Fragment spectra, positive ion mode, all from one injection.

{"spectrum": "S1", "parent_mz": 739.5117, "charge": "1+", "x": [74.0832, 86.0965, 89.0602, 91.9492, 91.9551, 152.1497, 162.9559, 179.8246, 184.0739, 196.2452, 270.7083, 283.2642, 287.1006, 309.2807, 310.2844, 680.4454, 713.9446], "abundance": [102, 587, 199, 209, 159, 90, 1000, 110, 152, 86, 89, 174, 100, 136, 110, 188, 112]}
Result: Tentatively the lipid SM 34:2;O2 (C39H77N2O6P, [M+K]+). Another ion of the same compound would help confirm this. Observed at 428 s. Energy setting: 27.5.

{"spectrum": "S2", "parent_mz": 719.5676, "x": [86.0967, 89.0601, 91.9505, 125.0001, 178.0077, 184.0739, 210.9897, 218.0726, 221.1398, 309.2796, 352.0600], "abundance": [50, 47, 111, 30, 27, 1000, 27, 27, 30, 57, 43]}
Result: Ion C39H80N2O7P+, likely [M+H]+ of C39H79N2O7P; structure open. Observed at 428 s. Energy setting: 27.5.

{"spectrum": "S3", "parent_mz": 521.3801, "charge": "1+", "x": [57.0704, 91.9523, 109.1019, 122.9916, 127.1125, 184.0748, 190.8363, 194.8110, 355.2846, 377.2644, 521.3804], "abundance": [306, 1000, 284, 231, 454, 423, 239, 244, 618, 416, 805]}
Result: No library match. No confident formula. Small ions: 109.1019 C8H13+, 57.0704 C4H9+. Observed at 426 s. Energy setting: 27.5.

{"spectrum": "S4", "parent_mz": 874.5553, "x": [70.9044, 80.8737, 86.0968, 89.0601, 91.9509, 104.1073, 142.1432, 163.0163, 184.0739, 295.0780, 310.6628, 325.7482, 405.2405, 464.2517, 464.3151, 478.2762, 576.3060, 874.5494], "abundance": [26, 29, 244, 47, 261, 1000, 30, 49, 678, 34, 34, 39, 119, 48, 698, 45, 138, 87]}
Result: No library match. No confident formula. Small ions: 104.1073 C5H14NO+, 86.0968 C5H12N+. Commonly read as 104.1073 (choline), though other structures fit. Observed at 431 s. Energy setting: 27.5.

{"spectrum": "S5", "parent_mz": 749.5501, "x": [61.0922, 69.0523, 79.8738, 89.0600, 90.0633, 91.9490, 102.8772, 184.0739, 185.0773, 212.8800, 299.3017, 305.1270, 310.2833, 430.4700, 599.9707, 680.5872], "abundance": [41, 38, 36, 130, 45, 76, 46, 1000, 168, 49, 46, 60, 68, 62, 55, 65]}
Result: Probably PS O-34:1, C40H78NO9P, as [M+H]+. What was isolated is the M+1 isotope of that ion. Observed at 426 s. Energy setting: 27.5.

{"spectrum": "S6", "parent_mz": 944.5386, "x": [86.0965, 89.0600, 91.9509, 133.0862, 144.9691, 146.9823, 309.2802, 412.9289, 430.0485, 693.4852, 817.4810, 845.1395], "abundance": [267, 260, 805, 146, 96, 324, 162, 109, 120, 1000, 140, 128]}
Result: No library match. No confident formula. Small ions: 89.0600 C4H9O2+, 86.0965 C5H12N+. Commonly read as 89.0600 (polyethylene glycol unit), 86.0965 (leucine or isoleucine immonium), though other structures fit. Observed at 431 s. Energy setting: 27.5.

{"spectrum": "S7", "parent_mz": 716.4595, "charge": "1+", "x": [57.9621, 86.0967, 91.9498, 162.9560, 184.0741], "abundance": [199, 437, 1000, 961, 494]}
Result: Tentative composition C36H72KNO8P+. Another ion of the same compound would help confirm this. Observed at 429 s. Energy setting: 27.5.

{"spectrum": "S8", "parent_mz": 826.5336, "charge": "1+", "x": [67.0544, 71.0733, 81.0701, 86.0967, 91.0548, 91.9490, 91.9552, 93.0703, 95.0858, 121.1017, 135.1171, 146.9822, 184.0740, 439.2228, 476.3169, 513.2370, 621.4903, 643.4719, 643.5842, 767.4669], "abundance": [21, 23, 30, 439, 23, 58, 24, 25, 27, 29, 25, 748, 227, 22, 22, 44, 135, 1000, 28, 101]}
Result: Ion C46H78NNaO8P+, likely [M+Na]+ of C46H78NO8P; structure open. Class: Glycerophospholipids. Observed at 431 s. Energy setting: 27.5.

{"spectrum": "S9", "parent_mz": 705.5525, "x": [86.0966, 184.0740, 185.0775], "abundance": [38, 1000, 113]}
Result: Ion C38H78N2O7P+, likely [M+H]+ of C38H77N2O7P; structure open. The spectrum may be mixed. Observed at 428 s. Energy setting: 27.5.

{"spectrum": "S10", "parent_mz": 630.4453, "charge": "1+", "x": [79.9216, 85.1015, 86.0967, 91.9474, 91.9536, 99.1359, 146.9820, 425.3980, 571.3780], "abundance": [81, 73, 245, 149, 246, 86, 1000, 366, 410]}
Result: Ion C32H66NNaO7P+, likely [M+Na]+ of C32H66NO7P; structure open. Observed at 429 s. Energy setting: 27.5.

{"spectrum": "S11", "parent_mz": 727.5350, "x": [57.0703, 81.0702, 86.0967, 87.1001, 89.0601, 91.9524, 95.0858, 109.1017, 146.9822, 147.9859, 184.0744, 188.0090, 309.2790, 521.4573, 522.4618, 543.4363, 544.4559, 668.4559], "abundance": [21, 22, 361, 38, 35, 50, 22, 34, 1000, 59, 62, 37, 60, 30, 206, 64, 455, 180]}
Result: Probably SM 33:1;O3, C38H77N2O7P, as [M+Na]+. This scan alone may not settle the call. The spectrum may be mixed. Observed at 428 s. Energy setting: 27.5.

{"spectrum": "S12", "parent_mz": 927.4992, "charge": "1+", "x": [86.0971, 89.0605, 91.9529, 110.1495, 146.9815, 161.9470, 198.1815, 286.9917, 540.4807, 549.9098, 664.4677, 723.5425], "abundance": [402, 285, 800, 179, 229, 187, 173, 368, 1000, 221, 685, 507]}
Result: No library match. No confident formula. Small ions: 89.0605 C4H9O2+, 86.0971 C5H12N+. Commonly read as 89.0605 (polyethylene glycol unit), 86.0971 (leucine or isoleucine immonium), though other structures fit. Observed at 429 s. Energy setting: 27.5.

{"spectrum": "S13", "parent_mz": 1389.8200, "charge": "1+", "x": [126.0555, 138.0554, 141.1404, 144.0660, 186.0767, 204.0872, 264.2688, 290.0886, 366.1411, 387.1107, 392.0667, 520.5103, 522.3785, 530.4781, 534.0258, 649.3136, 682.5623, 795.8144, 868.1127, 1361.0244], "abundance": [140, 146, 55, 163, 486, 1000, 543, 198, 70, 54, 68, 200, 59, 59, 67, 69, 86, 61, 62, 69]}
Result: Ion C65H121N4O27+, likely [M+NH4]+ of C65H117N3O27; structure open. Observed at 431 s. Energy setting: 27.5.
Possible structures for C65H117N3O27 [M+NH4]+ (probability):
- CCCCCCCCCCCCCC=CC(O)C(COC1OC(CO)C(OC2OC(CO)C(OC3OC(CO)C(O)C(O)C3NC(C)=O)C(OC3(C(=O)O)CC(O)C(NC(=O)CO)C(C(O)C(O)CO)O3)C2O)C(O)C1O)NC(=O)CCCCCCCCCCCCCCC, p=0.16
- none of these, p=0.84

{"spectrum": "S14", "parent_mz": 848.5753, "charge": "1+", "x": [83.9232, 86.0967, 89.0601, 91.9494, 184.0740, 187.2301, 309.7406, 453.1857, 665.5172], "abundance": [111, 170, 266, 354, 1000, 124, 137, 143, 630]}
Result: Tentative composition C46H84NNaO9P+. Observed at 429 s. Energy setting: 27.5.

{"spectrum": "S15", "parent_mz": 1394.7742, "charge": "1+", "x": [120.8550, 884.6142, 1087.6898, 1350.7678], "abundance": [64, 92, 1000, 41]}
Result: [M+Na]+ of C65H117N3O27; a weak lead is CCCCCCCCCCCCCC=CC(O)C(COC1OC(CO)C(OC2OC(CO)C(OC3OC(CO)C(O)C(O)C3NC(C)=O)C(OC3(C(=O)O)CC(O)C(NC(=O)CO)C(C(O)C(O)CO)O3)C2O)C(O)C1O)NC(=O)CCCCCCCCCCCCCCC or something close to it. Observed at 431 s. Energy setting: 27.5.
Possible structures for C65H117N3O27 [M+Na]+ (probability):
- CCCCCCCCCCCCCC=CC(O)C(COC1OC(CO)C(OC2OC(CO)C(OC3OC(CO)C(O)C(O)C3NC(C)=O)C(OC3(C(=O)O)CC(O)C(NC(=O)CO)C(C(O)C(O)CO)O3)C2O)C(O)C1O)NC(=O)CCCCCCCCCCCCCCC, p=0.30
- none of these, p=0.70

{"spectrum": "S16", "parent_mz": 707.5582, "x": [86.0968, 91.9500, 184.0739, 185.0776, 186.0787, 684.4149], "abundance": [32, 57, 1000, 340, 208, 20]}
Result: Tentatively the lipid SM 33:1;O3 (C38H77N2O7P, [M+H]+). What was isolated is the M+2 isotope of that ion. The spectrum may be mixed. Observed at 428 s. Energy setting: 27.5.

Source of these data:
Instrument: Thermo Q Exactive Orbitrap
Run type: pooled QC
Run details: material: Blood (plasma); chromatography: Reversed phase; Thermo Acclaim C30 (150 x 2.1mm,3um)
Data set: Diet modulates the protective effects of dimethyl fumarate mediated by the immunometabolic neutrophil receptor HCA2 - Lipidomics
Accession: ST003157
